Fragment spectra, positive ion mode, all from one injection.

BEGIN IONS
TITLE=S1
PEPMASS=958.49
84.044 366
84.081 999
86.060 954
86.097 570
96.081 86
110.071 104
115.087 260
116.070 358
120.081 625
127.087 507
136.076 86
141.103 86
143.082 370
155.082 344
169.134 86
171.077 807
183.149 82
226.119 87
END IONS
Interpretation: By mass alone: 171.077 C7H11N2O3+, 169.134 C9H17N2O+, 155.082 C7H11N2O2+, 143.082 C6H11N2O2+, 141.103 C7H13N2O+, 136.076 C8H10NO+, 127.087 C6H11N2O+, 120.081 C8H10N+, 116.070 C5H10NO2+, 115.087 C5H11N2O+, 110.071 C5H8N3+, 96.081 C6H10N+, 86.097 C5H12N+, 86.060 C4H8NO+, 84.081 C5H10N+, 84.044 C4H6NO+. Often a marker: 120.081 (phenylalanine immonium), 86.097 (leucine or isoleucine immonium), 84.081 (lysine or pipecolate immonium); isomers are possible. Retention time: 389 s.

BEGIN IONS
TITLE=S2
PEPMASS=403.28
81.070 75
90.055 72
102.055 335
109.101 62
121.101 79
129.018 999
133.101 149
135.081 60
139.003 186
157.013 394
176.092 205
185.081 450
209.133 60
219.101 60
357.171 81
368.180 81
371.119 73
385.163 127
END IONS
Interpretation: By mass alone: 157.013 C6H5O5+, 135.081 C9H11O+, 133.101 C10H13+, 129.018 C5H5O4+, 121.101 C9H13+, 109.101 C8H13+, 102.055 C4H8NO2+, 90.055 C3H8NO2+, 81.070 C6H9+. Retention time: 390 s.

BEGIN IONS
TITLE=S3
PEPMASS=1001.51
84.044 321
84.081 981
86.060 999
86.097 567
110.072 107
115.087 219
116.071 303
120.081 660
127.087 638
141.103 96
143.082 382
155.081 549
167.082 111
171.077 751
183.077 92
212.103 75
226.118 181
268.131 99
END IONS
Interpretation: By mass alone: 171.077 C7H11N2O3+, 167.082 C8H11N2O2+, 155.081 C7H11N2O2+, 143.082 C6H11N2O2+, 141.103 C7H13N2O+, 127.087 C6H11N2O+, 120.081 C8H10N+, 116.071 C5H10NO2+, 115.087 C5H11N2O+, 110.072 C5H8N3+, 86.097 C5H12N+, 86.060 C4H8NO+, 84.081 C5H10N+, 84.044 C4H6NO+. Often a marker: 120.081 (phenylalanine immonium), 86.097 (leucine or isoleucine immonium), 84.081 (lysine or pipecolate immonium); isomers are possible. Retention time: 391 s.

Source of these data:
Source given for the study: environmental samples
Instrument: Q Exactive
Material: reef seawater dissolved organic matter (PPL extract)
Extract: solid-phase extraction (PPL)
Setting: coral reef, Moorea
Project: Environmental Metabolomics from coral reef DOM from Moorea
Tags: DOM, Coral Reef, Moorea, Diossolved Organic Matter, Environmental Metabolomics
